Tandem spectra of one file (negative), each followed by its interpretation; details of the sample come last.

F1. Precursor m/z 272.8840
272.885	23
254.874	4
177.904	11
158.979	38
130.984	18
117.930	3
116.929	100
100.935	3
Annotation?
Likely inorganic or metal-containing ion. Confidence 0.80. Retention time: 2.1 min. CE 30.

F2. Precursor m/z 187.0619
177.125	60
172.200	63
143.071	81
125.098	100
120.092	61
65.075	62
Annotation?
Best ion formula, uncertain: C8H11O5-. Some main peaks are unassigned, so the spectrum may be mixed. Retention time: 2.1 min. CE 30.

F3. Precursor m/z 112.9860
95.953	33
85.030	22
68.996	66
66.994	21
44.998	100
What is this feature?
Composition C2F3O2-; not identified further. Some main peaks are unassigned, so the spectrum may be mixed. Retention time: 2.1 min. CE 30.

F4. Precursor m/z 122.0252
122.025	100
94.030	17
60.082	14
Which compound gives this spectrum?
Ion C6H4NO2-, likely [M-H]- of C6H5NO2; structure open. A better scan would help confirm this. Confidence 0.85. Retention time: 2.1 min. CE 30.
Assigned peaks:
122.025 C6H4NO2- (precursor)
94.030 C5H4NO- (loss of CO)
Chance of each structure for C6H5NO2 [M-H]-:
5-iminocyclohex-3-ene-1,2-dione, N=C1C=CC(=O)C(=O)C1: 14%
5-hydroxypyridine-2-carbaldehyde, O=Cc1ccc(O)cn1: 4%
something else: 82%

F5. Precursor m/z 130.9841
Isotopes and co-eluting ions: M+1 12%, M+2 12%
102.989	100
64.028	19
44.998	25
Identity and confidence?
Probably not a sample metabolite as such: magnesium adduct ion, MgC2H3O5-. A better scan would help confirm this. Confidence 0.78. Retention time: 2.1 min. CE 30.

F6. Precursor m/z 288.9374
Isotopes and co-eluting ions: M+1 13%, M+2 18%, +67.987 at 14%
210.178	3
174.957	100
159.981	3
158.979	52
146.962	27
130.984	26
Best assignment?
Likely inorganic or metal-containing ion. Confidence 0.80. Retention time: 2.1 min. CE 30.

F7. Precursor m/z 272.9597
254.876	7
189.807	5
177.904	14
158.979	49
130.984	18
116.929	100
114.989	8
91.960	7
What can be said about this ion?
Likely inorganic or metal-containing ion. Confidence 0.80. The spectrum may be mixed. Retention time: 2.1 min. CE 30.

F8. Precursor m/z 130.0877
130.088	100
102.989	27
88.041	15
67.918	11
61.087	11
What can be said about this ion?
Ion C6H12NO2-, likely [M-H]- of C6H13NO2; structure open. Retention time: 2.1 min. CE 30.

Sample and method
Acquired on: Thermo Orbitrap Exploris 120
This injection: group: thermophile; strain: isolate BR2; material: sterilized milk culture; method: negative ion mode; treatment: thermophilic isolate inoculated, 55 C for 48 hours; chromatography: Reversed phase; ACQUITY UPLC HSS T3 (150 x 2.1mm,1.8um)
Project: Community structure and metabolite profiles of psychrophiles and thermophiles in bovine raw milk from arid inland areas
